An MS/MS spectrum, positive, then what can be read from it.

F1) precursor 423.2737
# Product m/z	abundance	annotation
133.0847	11
163.0736	13
167.0703	100	C9H11O3+
168.0731	13
173.0953	8	C12H13O+
177.1107	11
180.9883	14
181.0894	15
193.0853	12	C11H13O3+
194.0933	8
219.0981	9
237.1091	8
251.1260	18	C14H19O4+
403.2069	9
Result: Tentative composition C24H39O6+. Estimated probability 0.79. It comes off at 233 s.
Possible structures for C24H38O6 [M+H]+ (probability): Antroquinonol P, COC1=C(OC)C(O)C(CC=C(C)CCC=C(C)CC(O)C=C(C)CO)C(C)C1=O: 0.07; CCCCCC(CC(=O)CC(CC(C)C)c1cc(OC)c(O)c(OC)c1)OC(C)=O (in silico): 0.03; something else: 0.90

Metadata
Species: Homo sapiens
Instrument: maXis
Study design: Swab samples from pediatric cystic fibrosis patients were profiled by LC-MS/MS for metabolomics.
Clinical group: pediatric cystic fibrosis
Method: maXis LC-MS/MS
Study: Pediatric CF samples
